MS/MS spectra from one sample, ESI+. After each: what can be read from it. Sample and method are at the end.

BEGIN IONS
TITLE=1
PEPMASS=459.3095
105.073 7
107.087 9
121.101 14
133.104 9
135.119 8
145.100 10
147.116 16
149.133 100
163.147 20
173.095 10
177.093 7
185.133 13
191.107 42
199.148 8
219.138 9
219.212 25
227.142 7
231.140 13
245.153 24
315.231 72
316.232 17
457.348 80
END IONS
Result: C28H43O5+; most likely C28H42O5 as [M+H]+. No structure assigned. It comes off at 7.3 min.
Candidates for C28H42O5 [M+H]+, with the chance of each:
Chaxine B, CC(C)C(C)C=CC(C)C1CCC2C(=CC(=O)OC3(C)CCC(O)CC3=O)C(=O)CCC21C (0.19)
other (0.81)
Peaks:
315.231: C21H31O2+
245.153: C16H21O2+
227.142: C16H19O+
219.212: C16H27+
219.138: C14H19O2+
199.148: C15H19+
191.107: C12H15O2+
185.133: C14H17+
149.133: C11H17+
147.116: C11H15+
121.101: C9H13+
107.087: C8H11+

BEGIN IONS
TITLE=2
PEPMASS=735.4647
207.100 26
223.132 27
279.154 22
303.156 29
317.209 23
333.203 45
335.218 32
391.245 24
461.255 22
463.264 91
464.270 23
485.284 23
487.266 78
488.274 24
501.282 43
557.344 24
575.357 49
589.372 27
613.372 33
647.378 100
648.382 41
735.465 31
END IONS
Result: Tentative composition C39H68NaO11+. It comes off at 7.3 min.
Peaks:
735.465: precursor
647.378: C34H56NaO10+ loss of C5H12O
589.372: C32H54NaO8+
575.357: C31H52NaO8+
557.344: C31H50NaO7+
501.282: C27H42NaO7+
488.274: C26H41NaO7+•
487.266: C26H40NaO7+
335.218: C18H32NaO4+
333.203: C18H30NaO4+
317.209: C18H30NaO3+
303.156: C16H24NaO4+
223.132: C11H20NaO3+
207.100: C10H16NaO3+

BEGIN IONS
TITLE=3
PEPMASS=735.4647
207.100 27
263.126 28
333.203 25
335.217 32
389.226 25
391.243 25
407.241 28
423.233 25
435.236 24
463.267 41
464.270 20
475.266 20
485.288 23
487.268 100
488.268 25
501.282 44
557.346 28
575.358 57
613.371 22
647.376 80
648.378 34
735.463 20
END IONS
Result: Tentative composition C39H68NaO11+. It comes off at 7.3 min.
Peaks:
735.463: precursor
647.376: C34H56NaO10+ loss of C5H12O
575.358: C31H52NaO8+
557.346: C31H50NaO7+
501.282: C27H42NaO7+
487.268: C26H40NaO7+
485.288: C27H42NaO6+
475.266: C25H40NaO7+
463.267: C24H40NaO7+
407.241: C21H36NaO6+
391.243: C30H31+
333.203: C18H30NaO4+
263.126: C13H20NaO4+
207.100: C10H16NaO3+

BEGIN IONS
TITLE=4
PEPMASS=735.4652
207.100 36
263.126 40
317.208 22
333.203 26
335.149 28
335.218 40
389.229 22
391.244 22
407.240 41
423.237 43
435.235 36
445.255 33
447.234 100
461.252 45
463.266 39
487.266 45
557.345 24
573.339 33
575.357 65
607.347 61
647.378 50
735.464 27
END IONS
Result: Tentative formulas, best first: C39H68NaO11+ (100% of fragment height). It comes off at 7.4 min.

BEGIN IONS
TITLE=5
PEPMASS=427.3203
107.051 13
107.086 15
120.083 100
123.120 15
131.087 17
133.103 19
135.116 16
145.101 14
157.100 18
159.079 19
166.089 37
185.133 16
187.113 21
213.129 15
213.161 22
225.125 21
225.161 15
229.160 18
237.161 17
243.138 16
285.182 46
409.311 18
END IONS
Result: Tentative composition C28H43O3+. Some main peaks are unassigned, so the spectrum may be mixed. It comes off at 7.4 min.

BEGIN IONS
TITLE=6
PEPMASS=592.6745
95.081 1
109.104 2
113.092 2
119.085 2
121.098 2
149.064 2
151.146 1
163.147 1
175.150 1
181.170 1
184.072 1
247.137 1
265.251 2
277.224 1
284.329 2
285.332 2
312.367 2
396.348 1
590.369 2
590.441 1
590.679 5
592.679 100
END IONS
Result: The ion is C41H86N+. A better scan would help confirm this. It comes off at 7.5 min.

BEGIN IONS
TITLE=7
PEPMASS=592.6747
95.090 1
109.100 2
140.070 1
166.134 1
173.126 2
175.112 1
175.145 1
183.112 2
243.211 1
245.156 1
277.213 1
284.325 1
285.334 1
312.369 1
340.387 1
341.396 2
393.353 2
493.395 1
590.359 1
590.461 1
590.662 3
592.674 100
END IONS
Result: The ion is C41H86N+. A better scan would help confirm this. It comes off at 7.5 min.

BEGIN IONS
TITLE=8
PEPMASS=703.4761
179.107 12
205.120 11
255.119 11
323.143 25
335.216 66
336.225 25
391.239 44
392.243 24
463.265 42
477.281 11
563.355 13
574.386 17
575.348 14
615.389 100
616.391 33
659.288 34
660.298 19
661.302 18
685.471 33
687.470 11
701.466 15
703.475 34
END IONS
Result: Losses from the precursor: H2O to 685.471. It comes off at 7.6 min.

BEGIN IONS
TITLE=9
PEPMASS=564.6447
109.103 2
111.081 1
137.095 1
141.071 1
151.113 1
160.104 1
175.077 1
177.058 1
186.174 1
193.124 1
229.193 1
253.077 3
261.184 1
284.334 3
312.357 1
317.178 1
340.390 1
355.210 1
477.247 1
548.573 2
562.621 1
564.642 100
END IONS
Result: Tentative composition C39H82N+. A better scan would help confirm this. It comes off at 7.6 min.

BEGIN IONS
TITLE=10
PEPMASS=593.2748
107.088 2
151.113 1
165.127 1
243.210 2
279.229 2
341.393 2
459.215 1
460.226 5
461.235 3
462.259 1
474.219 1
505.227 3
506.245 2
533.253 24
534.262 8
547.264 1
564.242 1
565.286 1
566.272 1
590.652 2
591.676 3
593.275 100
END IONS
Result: Tentative composition C32H42NaO9+. A better scan would help confirm this. It comes off at 7.6 min.
Peaks:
593.275: precursor
533.253: C30H38NaO7+ loss of C2H4O2
461.235: C29H33O5+
460.226: C29H32O5+•
279.229: C16H32NaO2+
165.127: C11H17O+
151.113: C10H15O+

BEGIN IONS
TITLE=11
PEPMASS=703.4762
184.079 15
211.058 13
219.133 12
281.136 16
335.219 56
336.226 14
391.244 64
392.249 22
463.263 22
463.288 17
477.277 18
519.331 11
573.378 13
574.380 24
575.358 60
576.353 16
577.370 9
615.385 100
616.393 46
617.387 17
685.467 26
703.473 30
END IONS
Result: Tentative composition C39H68NaO9+. It comes off at 7.6 min.
Peaks:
703.473: precursor
685.467: C39H66NaO8+ loss of H2O
616.393: C34H57NaO8+•
615.385: C34H56NaO8+ loss of C5H12O
577.370: C31H54NaO8+
575.358: C31H52NaO8+
573.378: C32H54NaO7+
463.288: C21H44NaO9+
391.244: C21H36NaO5+
335.219: C18H32NaO4+
281.136: C13H22NaO5+
211.058: C8H12NaO5+

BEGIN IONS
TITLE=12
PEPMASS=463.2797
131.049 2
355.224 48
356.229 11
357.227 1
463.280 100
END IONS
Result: C28H40NaO4+; most likely C28H40O4 as [M+Na]+. No structure assigned. It comes off at 7.8 min.
Candidates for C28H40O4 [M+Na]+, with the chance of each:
Jiangxienone, CC(C)C(C)C=CC(C)C1CCC2C(=CC(=O)OC3(C)CCC=CC3=O)C(=O)CCC21C (0.48)
other (0.52)
Peaks:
463.280: precursor
355.224: C21H32NaO3+
131.049: C9H7O+

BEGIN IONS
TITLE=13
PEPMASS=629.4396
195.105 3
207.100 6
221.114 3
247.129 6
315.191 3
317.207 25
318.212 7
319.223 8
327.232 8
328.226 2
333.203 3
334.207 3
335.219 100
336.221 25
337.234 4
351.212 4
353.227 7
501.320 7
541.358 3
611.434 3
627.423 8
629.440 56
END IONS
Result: C36H62NaO7+; most likely C36H62O7 as [M+Na]+. No structure assigned. It comes off at 7.8 min.
Peaks:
629.440: precursor
501.320: C28H46NaO6+
335.219: C18H32NaO4+
327.232: C22H31O2+
207.100: C10H16NaO3+

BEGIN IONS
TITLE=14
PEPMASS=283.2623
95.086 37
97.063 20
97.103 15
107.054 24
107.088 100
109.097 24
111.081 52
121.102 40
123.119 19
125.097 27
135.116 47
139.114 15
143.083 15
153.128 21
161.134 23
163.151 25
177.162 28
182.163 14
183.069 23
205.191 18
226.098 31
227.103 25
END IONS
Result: The ion is C18H35O2+. Some main peaks are unassigned, so the spectrum may be mixed. It comes off at 7.8 min.

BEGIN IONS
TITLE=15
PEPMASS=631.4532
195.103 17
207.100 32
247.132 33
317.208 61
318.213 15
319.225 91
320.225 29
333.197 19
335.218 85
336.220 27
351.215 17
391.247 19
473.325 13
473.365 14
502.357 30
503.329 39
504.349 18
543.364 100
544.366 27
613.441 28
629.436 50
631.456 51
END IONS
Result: Unknown. It comes off at 7.9 min.

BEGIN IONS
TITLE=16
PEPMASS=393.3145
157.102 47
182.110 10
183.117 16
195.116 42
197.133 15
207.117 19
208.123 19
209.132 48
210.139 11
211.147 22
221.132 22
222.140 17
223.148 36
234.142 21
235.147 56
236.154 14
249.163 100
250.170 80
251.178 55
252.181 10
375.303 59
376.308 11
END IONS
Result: Tentative composition C28H41O+. It comes off at 8.0 min.
Peaks:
375.303: C28H39+ loss of H2O
249.163: C19H21+
235.147: C18H19+
234.142: C18H18+•
223.148: C17H19+
222.140: C17H18+•
221.132: C17H17+
209.132: C16H17+
207.117: C16H15+
197.133: C15H17+
183.117: C14H15+
157.102: C12H13+

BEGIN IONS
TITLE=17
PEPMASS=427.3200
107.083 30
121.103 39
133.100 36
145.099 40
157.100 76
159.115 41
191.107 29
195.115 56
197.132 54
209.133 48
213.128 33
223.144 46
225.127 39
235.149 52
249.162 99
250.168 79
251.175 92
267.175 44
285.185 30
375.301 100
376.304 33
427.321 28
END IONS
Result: The ion is C28H43O3+. A better scan would help confirm this. Some main peaks are unassigned, so the spectrum may be mixed. It comes off at 8.0 min.

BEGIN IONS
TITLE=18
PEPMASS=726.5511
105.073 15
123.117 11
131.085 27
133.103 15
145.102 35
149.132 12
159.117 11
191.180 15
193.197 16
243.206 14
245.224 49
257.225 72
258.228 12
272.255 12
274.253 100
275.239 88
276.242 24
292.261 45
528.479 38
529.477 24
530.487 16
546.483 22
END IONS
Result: C41H76NO9+; most likely C41H75NO9 as [M+H]+. No structure assigned. Likely class: Sphingolipids. It comes off at 8.0 min.
Peaks:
546.483: C39H62O+•
530.487: C39H62+•
529.477: C39H61+
528.479: C35H62NO2+
274.253: C19H32N+
257.225: C19H29+
191.180: C14H23+
159.117: C12H15+
149.132: C11H17+
145.102: C11H13+
131.085: C10H11+
123.117: C9H15+

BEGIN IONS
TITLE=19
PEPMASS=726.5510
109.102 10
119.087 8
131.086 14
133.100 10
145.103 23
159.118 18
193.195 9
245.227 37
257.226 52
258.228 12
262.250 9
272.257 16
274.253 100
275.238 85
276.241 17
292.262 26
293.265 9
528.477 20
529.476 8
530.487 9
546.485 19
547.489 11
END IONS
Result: C41H76NO9+; most likely C41H75NO9 as [M+H]+. No structure assigned. It comes off at 8.0 min.
Peaks:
547.489: C39H63O+
529.476: C39H61+
528.477: C35H62NO2+
275.238: C19H31O+
274.253: C19H32N+
257.226: C19H29+
245.227: C18H29+
193.195: C14H25+
159.118: C12H15+
131.086: C10H11+
119.087: C9H11+
109.102: C8H13+

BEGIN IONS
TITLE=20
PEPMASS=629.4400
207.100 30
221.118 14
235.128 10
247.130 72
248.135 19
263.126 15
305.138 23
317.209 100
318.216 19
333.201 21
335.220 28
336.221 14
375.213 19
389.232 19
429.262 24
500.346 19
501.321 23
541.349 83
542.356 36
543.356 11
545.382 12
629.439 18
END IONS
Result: Unknown. It comes off at 8.1 min.

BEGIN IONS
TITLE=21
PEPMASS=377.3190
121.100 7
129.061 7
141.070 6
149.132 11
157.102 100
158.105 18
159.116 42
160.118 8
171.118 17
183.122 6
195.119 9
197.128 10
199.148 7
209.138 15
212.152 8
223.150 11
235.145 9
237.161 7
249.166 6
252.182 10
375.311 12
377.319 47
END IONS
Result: The ion is C28H41+. A better scan would help confirm this. It comes off at 8.1 min.
Peaks:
377.319: precursor
223.150: C17H19+
199.148: C15H19+
171.118: C13H15+
157.102: C12H13+
149.132: C11H17+
141.070: C11H9+

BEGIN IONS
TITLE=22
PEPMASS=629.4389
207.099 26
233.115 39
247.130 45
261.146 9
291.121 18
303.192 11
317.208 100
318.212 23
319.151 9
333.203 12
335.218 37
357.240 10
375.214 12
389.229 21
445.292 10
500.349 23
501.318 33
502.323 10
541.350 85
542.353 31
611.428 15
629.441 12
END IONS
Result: Tentative formulas, best first: C36H62NaO7+ (86% of fragment height). It comes off at 8.1 min.

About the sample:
Sample origin: Trachymyrmex septentrionalis fungus garden with fungus
Acquired on: maXis
Study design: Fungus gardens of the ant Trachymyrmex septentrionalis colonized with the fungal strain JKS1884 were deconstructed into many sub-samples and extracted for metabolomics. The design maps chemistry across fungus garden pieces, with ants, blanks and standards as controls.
Material: fungus garden
Extract: dichloromethane-methanol 2:1
Strain: JKS1884
Method: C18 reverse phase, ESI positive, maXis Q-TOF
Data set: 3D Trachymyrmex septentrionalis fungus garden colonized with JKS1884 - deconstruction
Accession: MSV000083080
